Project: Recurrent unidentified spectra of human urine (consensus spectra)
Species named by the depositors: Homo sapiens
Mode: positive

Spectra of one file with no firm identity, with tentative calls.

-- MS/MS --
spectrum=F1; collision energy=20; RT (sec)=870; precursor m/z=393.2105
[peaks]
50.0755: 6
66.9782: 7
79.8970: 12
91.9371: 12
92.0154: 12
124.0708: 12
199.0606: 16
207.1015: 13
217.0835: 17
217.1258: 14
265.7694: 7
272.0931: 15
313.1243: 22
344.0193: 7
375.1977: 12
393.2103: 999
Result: Ion formula C16H34NaO9+; adduct and structure open. Another ion of the same compound would help confirm this.

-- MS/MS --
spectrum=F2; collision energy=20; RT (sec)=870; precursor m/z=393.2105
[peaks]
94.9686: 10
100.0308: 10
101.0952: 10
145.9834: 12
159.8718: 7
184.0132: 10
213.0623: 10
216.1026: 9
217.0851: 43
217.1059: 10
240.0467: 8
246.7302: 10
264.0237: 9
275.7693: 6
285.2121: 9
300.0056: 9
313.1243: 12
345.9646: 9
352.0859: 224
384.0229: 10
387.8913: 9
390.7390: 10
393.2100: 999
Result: Ion formula C16H34NaO9+; adduct and structure open. Another ion of the same compound would help confirm this.

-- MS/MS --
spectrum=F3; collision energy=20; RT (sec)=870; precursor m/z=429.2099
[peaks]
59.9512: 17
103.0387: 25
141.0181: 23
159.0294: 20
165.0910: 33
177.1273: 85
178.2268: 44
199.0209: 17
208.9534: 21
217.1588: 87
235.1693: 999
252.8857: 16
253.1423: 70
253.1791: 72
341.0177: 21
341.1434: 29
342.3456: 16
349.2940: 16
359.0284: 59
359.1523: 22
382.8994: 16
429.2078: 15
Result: No annotation.

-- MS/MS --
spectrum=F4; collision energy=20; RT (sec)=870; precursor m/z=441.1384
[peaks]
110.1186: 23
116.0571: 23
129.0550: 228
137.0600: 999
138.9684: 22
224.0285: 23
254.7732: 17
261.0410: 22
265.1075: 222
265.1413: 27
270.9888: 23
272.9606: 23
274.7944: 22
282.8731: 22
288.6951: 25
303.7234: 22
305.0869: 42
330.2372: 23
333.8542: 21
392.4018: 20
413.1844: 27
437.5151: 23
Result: Low-mass fragments fit 137.0600 C8H9O2+, 129.0550 C6H9O3+.

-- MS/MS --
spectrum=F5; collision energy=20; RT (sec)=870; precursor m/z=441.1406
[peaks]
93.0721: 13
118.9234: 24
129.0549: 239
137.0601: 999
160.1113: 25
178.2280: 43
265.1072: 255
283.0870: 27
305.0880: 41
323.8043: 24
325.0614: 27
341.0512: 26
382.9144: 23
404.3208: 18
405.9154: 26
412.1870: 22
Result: Formula candidates: C20H25O11+, score 0.29; C21H21N4O7+, score 0.16. Low-mass fragments fit 137.0601 C8H9O2+, 129.0549 C6H9O3+.

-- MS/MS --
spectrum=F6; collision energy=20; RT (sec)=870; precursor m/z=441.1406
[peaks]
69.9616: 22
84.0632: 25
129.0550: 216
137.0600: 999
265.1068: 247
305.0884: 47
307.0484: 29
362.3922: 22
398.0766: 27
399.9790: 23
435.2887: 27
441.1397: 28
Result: Formula candidates: C21H21N4O7+, score 0.27. Low-mass fragments fit 137.0600 C8H9O2+, 129.0550 C6H9O3+.

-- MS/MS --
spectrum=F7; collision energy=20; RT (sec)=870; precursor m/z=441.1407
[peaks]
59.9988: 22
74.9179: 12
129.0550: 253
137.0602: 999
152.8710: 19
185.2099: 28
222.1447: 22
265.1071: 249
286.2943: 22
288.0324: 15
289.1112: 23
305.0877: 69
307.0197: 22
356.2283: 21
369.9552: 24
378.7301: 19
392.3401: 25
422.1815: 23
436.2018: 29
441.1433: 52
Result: Formula candidates: C20H25O11+, score 0.20; C21H21N4O7+, score 0.14. Low-mass fragments fit 137.0602 C8H9O2+, 129.0550 C6H9O3+.

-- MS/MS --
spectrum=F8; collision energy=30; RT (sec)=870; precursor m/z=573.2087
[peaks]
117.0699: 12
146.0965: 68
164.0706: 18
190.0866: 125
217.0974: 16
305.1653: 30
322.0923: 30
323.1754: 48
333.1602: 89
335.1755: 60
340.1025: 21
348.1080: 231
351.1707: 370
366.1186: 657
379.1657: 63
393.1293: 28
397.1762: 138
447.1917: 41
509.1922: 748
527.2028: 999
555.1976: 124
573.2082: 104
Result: [M+H]+ of C28H32N2O11; a weak lead is O=C(CN1C(=O)C(NC(CCc2ccccc2)C(=O)O)CCc2ccccc21)OC1OC(C(=O)O)C(O)C(O)C1O or something close to it. Likely class: Carboxylic acids and derivatives. Confidence 0.52.
Ranked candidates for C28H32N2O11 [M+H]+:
- O=C(CN1C(=O)C(NC(CCc2ccccc2)C(=O)O)CCc2ccccc21)OC1OC(C(=O)O)C(O)C(O)C1O: 0.35
- O=C(O)CN1C(=O)C(NC(CCc2ccccc2)C(=O)OC2OC(C(=O)O)C(O)C(O)C2O)CCc2ccccc21 (in silico): 0.03
- not listed: 0.62
Annotated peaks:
- 146.0965 C10H12N+
- 190.0866 C11H12NO2+
- 323.1754 C20H23N2O2+
- 333.1602 C21H21N2O2+
- 335.1755 C21H23N2O2+
- 348.1080 C17H18NO7+
- 351.1707 C21H23N2O3+
- 366.1186 C17H20NO8+
- 379.1657 C22H23N2O4+
- 397.1762 C22H25N2O5+
- 447.1917 C26H27N2O5+
- 509.1922 C27H29N2O8+ (CH2O2 + H2O lost)
- 527.2028 C27H31N2O9+ (CH2O2 lost)
- 555.1976 C28H31N2O10+ (H2O lost)
- 573.2082 C28H33N2O11+ (precursor)

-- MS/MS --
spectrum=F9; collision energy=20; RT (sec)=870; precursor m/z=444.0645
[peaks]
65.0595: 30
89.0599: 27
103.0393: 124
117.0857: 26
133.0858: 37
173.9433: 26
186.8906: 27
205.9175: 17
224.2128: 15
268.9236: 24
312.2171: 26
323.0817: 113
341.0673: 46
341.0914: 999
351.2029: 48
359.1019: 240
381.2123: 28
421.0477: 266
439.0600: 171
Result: Low-mass fragments fit 103.0393 C4H7O3+.

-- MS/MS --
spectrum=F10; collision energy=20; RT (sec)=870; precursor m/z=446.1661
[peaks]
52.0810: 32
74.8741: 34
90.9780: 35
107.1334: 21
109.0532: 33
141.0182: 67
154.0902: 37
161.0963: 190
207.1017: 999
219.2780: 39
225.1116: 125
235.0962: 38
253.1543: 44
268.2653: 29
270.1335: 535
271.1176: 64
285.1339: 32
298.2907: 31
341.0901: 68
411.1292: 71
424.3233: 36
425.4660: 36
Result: Tentative composition C19H28NO11+. Confidence 0.81.
Annotated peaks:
- 141.0182 C6H5O4+
- 161.0963 C11H13O+
- 207.1017 C12H15O3+
- 225.1116 C12H17O4+
- 270.1335 C13H20NO5+
- 271.1176 C13H19O6+
- 411.1292 C19H23O10+ (H2O + NH3 lost)

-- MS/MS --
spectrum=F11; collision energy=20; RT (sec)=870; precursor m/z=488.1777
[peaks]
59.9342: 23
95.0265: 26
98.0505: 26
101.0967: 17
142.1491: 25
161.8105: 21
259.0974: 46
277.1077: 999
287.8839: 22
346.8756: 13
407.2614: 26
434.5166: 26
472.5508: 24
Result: Likely formula C21H26O12 ([M+NH4]+, ion C21H30NO12+). A better scan would help confirm this. Confidence 0.89.
Annotated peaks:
- 259.0974 C15H15O4+
- 277.1077 C15H17O5+

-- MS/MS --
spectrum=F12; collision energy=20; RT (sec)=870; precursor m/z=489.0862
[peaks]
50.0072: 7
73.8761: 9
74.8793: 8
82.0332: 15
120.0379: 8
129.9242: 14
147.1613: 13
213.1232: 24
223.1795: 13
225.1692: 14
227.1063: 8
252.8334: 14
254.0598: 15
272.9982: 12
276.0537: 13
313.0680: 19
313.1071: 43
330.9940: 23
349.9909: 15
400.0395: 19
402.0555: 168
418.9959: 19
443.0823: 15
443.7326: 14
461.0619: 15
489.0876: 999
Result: Formula candidates: C21H23ClN2NaO6S+, score 0.09.

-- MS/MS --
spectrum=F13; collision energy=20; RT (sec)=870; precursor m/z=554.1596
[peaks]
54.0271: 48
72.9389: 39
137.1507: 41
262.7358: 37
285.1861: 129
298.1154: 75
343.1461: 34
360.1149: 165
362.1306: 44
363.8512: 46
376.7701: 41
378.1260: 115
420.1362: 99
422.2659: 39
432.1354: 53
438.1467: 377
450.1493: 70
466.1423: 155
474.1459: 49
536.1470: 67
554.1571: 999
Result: Formula candidates: C24H26F2N3O10+, score 0.09.

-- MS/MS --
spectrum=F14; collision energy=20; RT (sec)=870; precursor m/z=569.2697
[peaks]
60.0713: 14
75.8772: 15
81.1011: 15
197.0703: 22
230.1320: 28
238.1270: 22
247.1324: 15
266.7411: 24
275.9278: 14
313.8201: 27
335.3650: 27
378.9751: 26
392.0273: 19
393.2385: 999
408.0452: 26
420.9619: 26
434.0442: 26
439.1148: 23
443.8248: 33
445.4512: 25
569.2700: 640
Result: Tentative composition C27H41N2O11+. A better scan would help confirm this. Confidence 0.76.
Annotated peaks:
- 393.2385 C21H33N2O5+
- 569.2700 C27H41N2O11+ (precursor)

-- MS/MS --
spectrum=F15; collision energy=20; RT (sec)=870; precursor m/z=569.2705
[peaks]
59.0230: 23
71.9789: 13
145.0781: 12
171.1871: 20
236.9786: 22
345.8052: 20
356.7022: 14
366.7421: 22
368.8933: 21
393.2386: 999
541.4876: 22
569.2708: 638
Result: Likely formula C27H40N2O11 ([M+H]+, ion C27H41N2O11+). A better scan would help confirm this. Confidence 0.70.
Annotated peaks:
- 393.2386 C21H33N2O5+
- 569.2708 C27H41N2O11+ (precursor)

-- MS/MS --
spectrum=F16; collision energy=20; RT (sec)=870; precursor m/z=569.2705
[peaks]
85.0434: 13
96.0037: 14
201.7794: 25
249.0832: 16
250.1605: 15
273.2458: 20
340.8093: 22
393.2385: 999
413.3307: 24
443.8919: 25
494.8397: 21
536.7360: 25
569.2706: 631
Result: Likely formula C27H40N2O11 ([M+H]+, ion C27H41N2O11+). A better scan would help confirm this. Confidence 0.70.
Annotated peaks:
- 393.2385 C21H33N2O5+
- 569.2706 C27H41N2O11+ (precursor)
